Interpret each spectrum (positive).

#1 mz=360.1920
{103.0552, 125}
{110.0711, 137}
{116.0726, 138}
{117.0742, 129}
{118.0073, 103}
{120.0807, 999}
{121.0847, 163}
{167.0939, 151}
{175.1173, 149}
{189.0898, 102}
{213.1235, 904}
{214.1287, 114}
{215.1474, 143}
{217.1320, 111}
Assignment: Ion C19H26N3O4+, likely [M+H]+ of C19H25N3O4; structure open. (p = 0.82). Eluted at 3.1 min.
Assigned peaks: 217.1320 C13H17N2O+; 213.1235 C10H17N2O3+; 189.0898 C12H13O2+; 167.0939 C9H13NO2+•; 120.0807 C8H10N+; 110.0711 C5H8N3+
Candidates for C19H25N3O4 [M+H]+, with the chance of each: Phe-Pro-Pro, NC(Cc1ccccc1)C(=O)N1CCCC1C(=O)N1CCCC1C(=O)O: 38%; other: 62%

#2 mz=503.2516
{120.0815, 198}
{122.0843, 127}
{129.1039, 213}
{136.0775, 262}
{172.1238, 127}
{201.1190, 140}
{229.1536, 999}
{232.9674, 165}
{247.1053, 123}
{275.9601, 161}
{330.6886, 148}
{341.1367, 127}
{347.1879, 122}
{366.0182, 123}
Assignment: Ion formula probably C25H35N4O7+. This scan alone may not settle the call. Eluted at 3.5 min.

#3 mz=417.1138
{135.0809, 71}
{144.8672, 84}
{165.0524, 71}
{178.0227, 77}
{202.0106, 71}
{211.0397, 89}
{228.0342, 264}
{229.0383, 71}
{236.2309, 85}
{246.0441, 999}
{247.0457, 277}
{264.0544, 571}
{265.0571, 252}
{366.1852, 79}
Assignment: Fragments with one fitting formula: 135.0809 C9H11O+. Ranked ion formulas (unconfirmed): C16H21N2O11+ (78% of fragment height). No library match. Eluted at 4.0 min.

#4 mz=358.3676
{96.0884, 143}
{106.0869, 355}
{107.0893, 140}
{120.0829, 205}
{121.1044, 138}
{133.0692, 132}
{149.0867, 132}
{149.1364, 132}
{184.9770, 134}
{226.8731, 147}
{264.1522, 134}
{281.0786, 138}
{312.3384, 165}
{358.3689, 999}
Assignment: Ion formula C22H48NO2+; adduct and structure open. Much of the strong signal is not assigned to this ion. Eluted at 6.9 min.

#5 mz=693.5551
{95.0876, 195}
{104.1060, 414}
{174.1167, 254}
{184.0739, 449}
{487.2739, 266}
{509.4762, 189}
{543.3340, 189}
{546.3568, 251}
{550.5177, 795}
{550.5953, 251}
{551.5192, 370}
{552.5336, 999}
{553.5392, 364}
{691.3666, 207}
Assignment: Mass differences fit C2H8NO4P to 552.5336. Fragments with one fitting formula: 104.1060 C5H14NO+. Formula: undetermined. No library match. Eluted at 7.0 min.

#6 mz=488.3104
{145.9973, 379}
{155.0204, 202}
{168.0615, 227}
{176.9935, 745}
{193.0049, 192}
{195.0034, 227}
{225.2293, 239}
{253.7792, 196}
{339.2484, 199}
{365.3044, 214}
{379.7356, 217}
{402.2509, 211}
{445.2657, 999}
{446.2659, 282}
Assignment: Probably LPE O-18:1, C23H48NO6P, as [M+Na]+. Eluted at 7.0 min.

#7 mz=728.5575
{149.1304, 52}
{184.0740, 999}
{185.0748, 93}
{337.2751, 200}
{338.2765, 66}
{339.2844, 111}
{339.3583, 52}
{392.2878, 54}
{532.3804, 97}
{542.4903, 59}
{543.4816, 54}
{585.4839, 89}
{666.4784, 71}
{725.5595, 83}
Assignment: Ion formula probably C41H79NO7P+. This scan alone may not settle the call. (p = 0.72). Eluted at 7.2 min.
Assigned peaks: 585.4839 C38H65O4+; 542.4903 C36H64NO2+; 337.2751 C21H37O3+; 184.0740 C5H15NO4P+

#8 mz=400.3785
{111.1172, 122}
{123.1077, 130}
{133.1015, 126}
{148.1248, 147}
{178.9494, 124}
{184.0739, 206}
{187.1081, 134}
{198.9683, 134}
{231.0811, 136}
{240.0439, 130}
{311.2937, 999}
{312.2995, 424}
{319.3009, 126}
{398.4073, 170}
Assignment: Ion formula probably C24H50NO3+. Eluted at 7.3 min.

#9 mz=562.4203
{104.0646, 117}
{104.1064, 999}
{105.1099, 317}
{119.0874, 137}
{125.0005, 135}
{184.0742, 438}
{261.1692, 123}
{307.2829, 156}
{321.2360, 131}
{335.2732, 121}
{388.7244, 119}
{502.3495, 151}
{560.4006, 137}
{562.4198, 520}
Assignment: Fragments with one fitting formula: 104.1064 C5H14NO+. Formula: undetermined. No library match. Eluted at 7.5 min.

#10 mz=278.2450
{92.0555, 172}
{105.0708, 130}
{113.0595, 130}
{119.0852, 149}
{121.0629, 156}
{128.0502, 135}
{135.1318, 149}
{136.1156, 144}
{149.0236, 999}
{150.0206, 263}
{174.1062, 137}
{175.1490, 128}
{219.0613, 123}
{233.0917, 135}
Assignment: Formula: undetermined. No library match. Eluted at 7.6 min.

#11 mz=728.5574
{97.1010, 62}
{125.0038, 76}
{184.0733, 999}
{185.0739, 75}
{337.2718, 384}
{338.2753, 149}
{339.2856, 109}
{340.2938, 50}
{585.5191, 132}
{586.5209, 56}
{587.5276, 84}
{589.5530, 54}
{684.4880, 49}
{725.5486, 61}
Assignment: Ion formula probably C41H79NO7P+. Eluted at 8.1 min.
Assigned peaks: 589.5530 C39H73O3+; 337.2718 C21H37O3+; 184.0733 C5H15NO4P+; 97.1010 C7H13+

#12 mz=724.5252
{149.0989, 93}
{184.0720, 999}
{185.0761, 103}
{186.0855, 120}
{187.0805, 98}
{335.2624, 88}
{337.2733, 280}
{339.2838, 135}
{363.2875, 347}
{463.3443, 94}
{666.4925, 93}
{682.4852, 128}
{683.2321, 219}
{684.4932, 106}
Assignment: Ion formula probably C41H75NO7P+. (p = 0.58). Eluted at 9.4 min.
Assigned peaks: 684.4932 C38H71NO7P+ (loss of C3H4); 363.2875 C23H39O3+; 337.2733 C21H37O3+; 184.0720 C5H15NO4P+

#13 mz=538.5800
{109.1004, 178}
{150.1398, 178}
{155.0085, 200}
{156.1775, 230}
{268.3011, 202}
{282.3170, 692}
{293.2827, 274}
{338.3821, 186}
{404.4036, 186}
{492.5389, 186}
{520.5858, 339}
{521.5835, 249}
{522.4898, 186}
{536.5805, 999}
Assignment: Mass differences fit C2H6O to 492.5389. Fragments with one fitting formula: 109.1004 C8H13+. Formula: undetermined. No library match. Eluted at 9.8 min.

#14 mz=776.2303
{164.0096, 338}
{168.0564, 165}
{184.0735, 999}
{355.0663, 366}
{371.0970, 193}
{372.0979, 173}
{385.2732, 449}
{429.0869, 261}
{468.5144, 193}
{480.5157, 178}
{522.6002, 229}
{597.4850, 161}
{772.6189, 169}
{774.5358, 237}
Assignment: Likely siloxane background ion. This scan alone may not settle the call. (p = 0.93). Eluted at 9.8 min.

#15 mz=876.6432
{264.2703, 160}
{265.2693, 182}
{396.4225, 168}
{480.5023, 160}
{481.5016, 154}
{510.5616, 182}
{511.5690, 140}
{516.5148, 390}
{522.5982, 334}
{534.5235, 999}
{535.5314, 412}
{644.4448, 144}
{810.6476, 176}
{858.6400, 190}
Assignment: Ion C47H90NO13+, likely [M+H]+ of C47H89NO13; structure open. Class: Sphingolipids. (p = 0.75). Eluted at 9.9 min.
Assigned peaks: 644.4448 C35H64O10+•; 534.5235 C35H68NO2+; 522.5982 C36H76N+; 516.5148 C35H66NO+; 510.5616 C34H72NO+

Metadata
Species named by the depositors: Pseudomonas aeruginosa group
Instrument: maXis
Health: cystic fibrosis
Setting: pH 7
Material: sputum culture in artificial CF medium
Project: WinCF pH Experiments
Accession: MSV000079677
